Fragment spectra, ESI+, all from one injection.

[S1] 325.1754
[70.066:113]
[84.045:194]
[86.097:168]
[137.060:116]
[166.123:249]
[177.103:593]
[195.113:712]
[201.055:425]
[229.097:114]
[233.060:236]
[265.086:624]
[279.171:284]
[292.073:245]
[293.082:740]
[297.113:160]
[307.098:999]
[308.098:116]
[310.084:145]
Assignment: Tentative composition C16H25N2O5+. A better scan would help confirm this. Some main peaks are unassigned, so the spectrum may be mixed. Retention time: 603 s.

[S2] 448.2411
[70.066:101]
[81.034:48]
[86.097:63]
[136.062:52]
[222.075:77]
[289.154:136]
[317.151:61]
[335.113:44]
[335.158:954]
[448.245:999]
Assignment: Small ions: 136.062 C5H6N5+, 86.097 C5H12N+, 81.034 C5H5O+. Retention time: 605 s.

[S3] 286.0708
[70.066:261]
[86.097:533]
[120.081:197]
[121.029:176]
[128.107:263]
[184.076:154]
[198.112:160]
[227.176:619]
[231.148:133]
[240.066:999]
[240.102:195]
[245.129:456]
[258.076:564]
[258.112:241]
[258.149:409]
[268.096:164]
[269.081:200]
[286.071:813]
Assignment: The ion is C15H12NO5+. Retention time: 603 s.

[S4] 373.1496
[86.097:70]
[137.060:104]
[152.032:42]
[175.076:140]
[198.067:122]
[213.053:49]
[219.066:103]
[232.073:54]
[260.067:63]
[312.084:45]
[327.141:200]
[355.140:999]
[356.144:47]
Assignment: Precursor loses H2O to 355.140. Small ions: 137.060 C8H9O2+, 86.097 C5H12N+. Retention time: 603 s.

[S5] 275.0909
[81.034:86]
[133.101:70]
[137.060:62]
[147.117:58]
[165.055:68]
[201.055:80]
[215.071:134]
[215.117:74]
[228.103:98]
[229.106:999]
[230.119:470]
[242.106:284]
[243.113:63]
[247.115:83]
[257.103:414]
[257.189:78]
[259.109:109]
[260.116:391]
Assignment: The ion is C15H15O5+. A better scan would help confirm this. Retention time: 604 s.

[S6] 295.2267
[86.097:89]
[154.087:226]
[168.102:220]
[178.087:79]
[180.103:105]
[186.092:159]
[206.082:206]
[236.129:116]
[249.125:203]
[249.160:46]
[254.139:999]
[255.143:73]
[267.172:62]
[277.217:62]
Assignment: Tentative composition C18H31O3+. Some main peaks are unassigned, so the spectrum may be mixed. Retention time: 604 s.

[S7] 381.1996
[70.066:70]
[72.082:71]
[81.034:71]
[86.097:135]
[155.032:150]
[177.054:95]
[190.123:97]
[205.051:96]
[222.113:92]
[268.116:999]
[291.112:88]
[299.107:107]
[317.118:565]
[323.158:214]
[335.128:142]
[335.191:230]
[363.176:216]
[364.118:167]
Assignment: Small ions: 86.097 C5H12N+, 81.034 C5H5O+, 70.066 C4H8N+. Retention time: 605 s.

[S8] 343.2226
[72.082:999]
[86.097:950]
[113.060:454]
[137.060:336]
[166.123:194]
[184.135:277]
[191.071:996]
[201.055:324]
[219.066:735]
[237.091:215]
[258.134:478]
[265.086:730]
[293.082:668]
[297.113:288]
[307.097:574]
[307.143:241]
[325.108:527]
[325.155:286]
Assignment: Tentative composition C17H31N2O5+. Some main peaks are unassigned, so the spectrum may be mixed. Retention time: 604 s.

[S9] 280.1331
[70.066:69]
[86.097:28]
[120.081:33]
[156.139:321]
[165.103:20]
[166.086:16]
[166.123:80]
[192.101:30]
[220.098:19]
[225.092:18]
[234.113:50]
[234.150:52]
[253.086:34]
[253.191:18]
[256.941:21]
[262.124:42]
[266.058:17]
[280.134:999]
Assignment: Precursor loses H2O to 262.124. Small ions: 166.123 C10H16NO+, 156.139 C9H18NO+, 120.081 C8H10N+, 86.097 C5H12N+, 70.066 C4H8N+. Commonly read as 70.066 (proline immonium), though other structures fit. Retention time: 605 s.

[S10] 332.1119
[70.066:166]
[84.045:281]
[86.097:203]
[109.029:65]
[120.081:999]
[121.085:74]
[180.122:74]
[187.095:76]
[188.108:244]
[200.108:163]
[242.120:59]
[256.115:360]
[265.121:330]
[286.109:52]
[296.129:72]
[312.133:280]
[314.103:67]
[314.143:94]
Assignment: Ion C17H18NO6+, likely [M+H]+ of C17H17NO6; structure open. A better scan would help confirm this. Confidence 0.75. Retention time: 604 s.
Peak assignments: 314.103 C17H16NO5+ (H2O lost); 286.109 C16H16NO4+ (CH2O2 lost); 200.108 C13H14NO+; 188.108 C12H14NO+; 120.081 C8H10N+; 109.029 C6H5O2+; 86.097 C5H12N+; 84.045 C4H6NO+; 70.066 C4H8N+

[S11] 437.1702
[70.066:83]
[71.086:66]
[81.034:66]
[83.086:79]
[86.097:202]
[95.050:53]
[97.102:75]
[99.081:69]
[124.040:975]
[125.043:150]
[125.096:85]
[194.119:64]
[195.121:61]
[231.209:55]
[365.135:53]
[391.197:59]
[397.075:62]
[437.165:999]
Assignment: Small ions: 125.096 C8H13O+, 124.040 C6H6NO2+, 99.081 C6H11O+, 97.102 C7H13+, 86.097 C5H12N+, 83.086 C6H11+, 81.034 C5H5O+, 71.086 C5H11+, 70.066 C4H8N+. Commonly read as 86.097 (leucine or isoleucine immonium), though other structures fit. Retention time: 605 s.

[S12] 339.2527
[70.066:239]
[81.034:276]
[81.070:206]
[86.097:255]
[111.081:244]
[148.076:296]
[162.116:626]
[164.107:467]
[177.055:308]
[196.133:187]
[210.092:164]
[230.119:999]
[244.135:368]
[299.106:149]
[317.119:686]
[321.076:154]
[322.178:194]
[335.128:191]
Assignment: Small ions: 111.081 C7H11O+, 86.097 C5H12N+, 81.070 C6H9+, 70.066 C4H8N+. Commonly read as 86.097 (leucine or isoleucine immonium), 70.066 (proline immonium), though other structures fit. Retention time: 605 s.

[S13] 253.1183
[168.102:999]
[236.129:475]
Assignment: Ion C12H17N2O4+, likely [M+H]+ of C12H16N2O4; structure open. Likely class: Carboxylic acids and derivatives. Confidence 0.85. Retention time: 603 s.
Peak assignments: 168.102 C9H14NO2+ (C3H3NO2 lost)

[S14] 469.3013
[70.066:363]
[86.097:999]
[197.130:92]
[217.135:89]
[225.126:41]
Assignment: Tentative formulas, best first: C23H41N4O6+, score 0.18. Small ions: 86.097 C5H12N+, 70.066 C4H8N+. Commonly read as 86.097 (leucine or isoleucine immonium), 70.066 (proline immonium), though other structures fit. Retention time: 605 s.

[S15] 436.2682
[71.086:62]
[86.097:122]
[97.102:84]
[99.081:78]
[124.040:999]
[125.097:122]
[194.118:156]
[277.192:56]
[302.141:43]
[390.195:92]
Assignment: Tentative formulas, best first: C24H38NO6+, score 0.28. Small ions: 125.097 C8H13O+, 124.040 C6H6NO2+, 99.081 C6H11O+, 97.102 C7H13+, 86.097 C5H12N+. Retention time: 604 s.

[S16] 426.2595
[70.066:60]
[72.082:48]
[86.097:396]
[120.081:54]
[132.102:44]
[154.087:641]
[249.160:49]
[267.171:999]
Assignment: Tentative formulas, best first: C21H36N3O6+, score 0.59. The first would be C21H35N3O6 as [M+H]+. Under C21H36N3O6+: peaks explained: 267.171 C14H23N2O3+, 154.087 C8H12NO2+, 132.102 C6H14NO2+, 120.081 C8H10N+, 86.097 C5H12N+, 72.082 C4H10N+, 70.066 C4H8N+. Retention time: 603 s.

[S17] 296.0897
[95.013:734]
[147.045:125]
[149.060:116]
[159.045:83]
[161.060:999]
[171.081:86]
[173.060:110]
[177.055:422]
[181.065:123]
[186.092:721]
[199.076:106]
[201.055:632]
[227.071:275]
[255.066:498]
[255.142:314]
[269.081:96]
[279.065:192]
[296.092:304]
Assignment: Tentative composition C15H15NNaO4+. Another ion of the same compound would help confirm this. Confidence 0.56. Retention time: 604 s.
Peak assignments: 296.092 C15H15NNaO4+ precursor; 255.066 C15H11O4+ (H4NNa lost); 227.071 C14H11O3+ (CH4NNaO lost); 201.055 C12H9O3+ (C3H6NNaO lost); 199.076 C13H11O2+ (C2H4NNaO2 lost); 186.092 C12H12NO+; 181.065 C13H9O+; 177.055 C10H9O3+; 173.060 C11H9O2+; 171.081 C12H11O+; 161.060 C10H9O2+; 159.045 C10H7O2+; 149.060 C9H9O2+; 147.045 C9H7O2+; 95.013 C5H3O2+

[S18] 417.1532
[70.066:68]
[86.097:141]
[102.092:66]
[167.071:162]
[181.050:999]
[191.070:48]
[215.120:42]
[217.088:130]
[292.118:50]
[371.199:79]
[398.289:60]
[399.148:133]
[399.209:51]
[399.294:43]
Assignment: Small ions: 102.092 C5H12NO+, 86.097 C5H12N+, 70.066 C4H8N+. Retention time: 603 s.

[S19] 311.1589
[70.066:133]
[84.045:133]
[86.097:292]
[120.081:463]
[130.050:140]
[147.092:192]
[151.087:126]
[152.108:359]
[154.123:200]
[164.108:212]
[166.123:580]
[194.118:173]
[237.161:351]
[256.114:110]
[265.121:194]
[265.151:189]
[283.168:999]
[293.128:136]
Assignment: Precursor loses C2H2O3 to 237.161. Small ions: 166.123 C10H16NO+, 164.108 C10H14NO+, 154.123 C9H16NO+, 152.108 C9H14NO+, 151.087 C8H11N2O+, 147.092 C9H11N2+, 130.050 C5H8NO3+, 120.081 C8H10N+, 86.097 C5H12N+, 84.045 C4H6NO+. Commonly read as 120.081 (phenylalanine immonium), 86.097 (leucine or isoleucine immonium), though other structures fit. Retention time: 603 s.

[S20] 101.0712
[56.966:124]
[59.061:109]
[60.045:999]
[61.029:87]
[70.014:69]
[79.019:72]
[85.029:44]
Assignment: Tentative composition C4H9N2O+. Confidence 0.88. Retention time: 603 s.
Peak assignments: 60.045 C2H6NO+ (C2H3N lost); 59.061 C2H7N2+ (C2H2O lost)

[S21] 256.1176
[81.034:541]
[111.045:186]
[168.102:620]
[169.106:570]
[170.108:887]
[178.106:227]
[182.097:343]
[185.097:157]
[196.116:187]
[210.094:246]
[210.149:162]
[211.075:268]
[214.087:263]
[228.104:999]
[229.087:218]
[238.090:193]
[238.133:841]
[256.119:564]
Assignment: Tentative composition C12H18NO5+. Another ion of the same compound would help confirm this. Retention time: 603 s.

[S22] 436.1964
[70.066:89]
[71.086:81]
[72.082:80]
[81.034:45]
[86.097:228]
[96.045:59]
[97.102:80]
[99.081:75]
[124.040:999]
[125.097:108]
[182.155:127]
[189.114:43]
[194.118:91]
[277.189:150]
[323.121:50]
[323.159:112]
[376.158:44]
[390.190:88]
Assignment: Tentative formulas, best first: C22H30NO8+, score 0.88. Under C22H30NO8+: assigned ions: 194.118 C11H16NO2+, 189.114 C9H17O4+, 182.155 C11H20NO+, 125.097 C8H13O+, 124.040 C6H6NO2+, 99.081 C6H11O+, 97.102 C7H13+, 96.045 C5H6NO+, 86.097 C5H12N+, 81.034 C5H5O+, 72.082 C4H10N+, 71.086 C5H11+, 70.066 C4H8N+. Retention time: 602 s.

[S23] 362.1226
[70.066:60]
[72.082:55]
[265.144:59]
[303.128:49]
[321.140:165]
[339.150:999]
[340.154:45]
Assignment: Tentative composition C18H20NO7+. A better scan would help confirm this. Some main peaks are unassigned, so the spectrum may be mixed. Retention time: 604 s.

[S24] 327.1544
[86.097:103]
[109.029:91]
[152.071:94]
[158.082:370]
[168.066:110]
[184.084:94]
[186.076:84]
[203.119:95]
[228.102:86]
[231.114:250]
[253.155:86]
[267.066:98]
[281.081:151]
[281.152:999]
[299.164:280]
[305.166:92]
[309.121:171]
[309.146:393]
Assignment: Precursor loses H2O to 309.146. Small ions: 168.066 C8H10NO3+, 158.082 C7H12NO3+, 152.071 C8H10NO2+, 109.029 C6H5O2+, 86.097 C5H12N+. Retention time: 603 s.

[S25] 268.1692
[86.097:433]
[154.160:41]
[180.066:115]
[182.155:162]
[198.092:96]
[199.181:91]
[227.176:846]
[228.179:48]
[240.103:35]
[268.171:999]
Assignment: Tentative composition C18H22NO+. Retention time: 603 s.

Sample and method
Source given for the study: cereal vinegar sediment (food)
Instrument: Q Exactive HF-X
Preparation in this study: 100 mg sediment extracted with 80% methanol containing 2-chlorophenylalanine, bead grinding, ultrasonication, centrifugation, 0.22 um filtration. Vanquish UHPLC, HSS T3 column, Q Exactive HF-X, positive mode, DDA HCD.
Run details: material: cereal vinegar sediment; method: positive mode, HSS T3, Q Exactive HF-X; extract: 80% methanol
Title: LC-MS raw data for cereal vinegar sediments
